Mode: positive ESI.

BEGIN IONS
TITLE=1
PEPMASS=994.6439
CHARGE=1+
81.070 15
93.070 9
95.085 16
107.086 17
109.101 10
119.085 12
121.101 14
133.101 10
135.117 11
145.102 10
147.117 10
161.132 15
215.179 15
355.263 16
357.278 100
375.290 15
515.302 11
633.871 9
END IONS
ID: Low-mass fragments fit 161.132 C12H17+, 147.117 C11H15+, 145.102 C11H13+, 135.117 C10H15+, 133.101 C10H13+, 121.101 C9H13+, 119.085 C9H11+, 109.101 C8H13+, 107.086 C8H11+, 95.085 C7H11+, 93.070 C7H9+, 81.070 C6H9+. No confident formula. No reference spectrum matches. RT = 6.1 min

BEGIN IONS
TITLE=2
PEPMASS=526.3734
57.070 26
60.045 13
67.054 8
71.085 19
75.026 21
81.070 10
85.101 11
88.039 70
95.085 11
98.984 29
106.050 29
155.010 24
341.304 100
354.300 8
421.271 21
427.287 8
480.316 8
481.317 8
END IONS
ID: Low-mass fragments fit 106.050 C3H8NO3+, 95.085 C7H11+, 88.039 C3H6NO2+, 85.101 C6H13+, 81.070 C6H9+, 71.085 C5H11+, 67.054 C5H7+, 60.045 C2H6NO+, 57.070 C4H9+. No confident formula. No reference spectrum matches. RT = 6.3 min

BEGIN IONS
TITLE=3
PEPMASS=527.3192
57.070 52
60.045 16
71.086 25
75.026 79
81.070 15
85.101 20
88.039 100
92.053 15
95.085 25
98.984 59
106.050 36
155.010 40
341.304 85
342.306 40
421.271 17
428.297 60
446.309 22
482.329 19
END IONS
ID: Tentative composition C24H49NO9P+. What was isolated is the M+1 isotope of that ion. Estimated probability 0.52. RT = 6.4 min

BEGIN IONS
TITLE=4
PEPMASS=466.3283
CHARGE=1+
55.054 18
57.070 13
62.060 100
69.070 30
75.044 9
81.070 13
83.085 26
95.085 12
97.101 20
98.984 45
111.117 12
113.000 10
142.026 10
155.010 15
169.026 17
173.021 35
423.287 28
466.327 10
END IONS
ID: Ion C23H49NO6P+, likely [M+H]+ of C23H48NO6P; structure open. Likely class: Glycerophospholipids. Estimated probability 0.97. RT = 7.9 min.
Peak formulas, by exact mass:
55.054 = C4H7+
57.070 = C4H9+
62.060 = C2H8NO+
69.070 = C5H9+
75.044 = C3H7O2+
81.070 = C6H9+
83.085 = C6H11+
95.085 = C7H11+
97.101 = C7H13+
98.984 = H4O4P+
111.117 = C8H15+
113.000 = CH6O4P+
142.026 = C2H9NO4P+
155.010 = C3H8O5P+
169.026 = C4H10O5P+
173.021 = C3H10O6P+
423.287 = C21H44O6P+
466.327 = precursor

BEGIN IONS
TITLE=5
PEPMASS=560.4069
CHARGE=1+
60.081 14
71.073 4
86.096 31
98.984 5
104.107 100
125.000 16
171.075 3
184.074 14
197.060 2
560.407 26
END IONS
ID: Ion C30H59NO6P+, likely [M+H]+ of C30H58NO6P; structure open. Likely class: Glycerophospholipids. Estimated probability 0.97. RT = 8.2 min.
Peak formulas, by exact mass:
60.081 = C3H10N+
86.096 = C5H12N+
98.984 = H4O4P+
104.107 = C5H14NO+
125.000 = C2H6O4P+
184.074 = C5H15NO4P+
560.407 = precursor

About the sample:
Organism or sample type: Mus musculus
MS platform: Q Exactive
Extract: 70% methanol
Genotype: Baat knockout
Material: ileum
Dataset: BAAT knockout mouse metabolome
Accession: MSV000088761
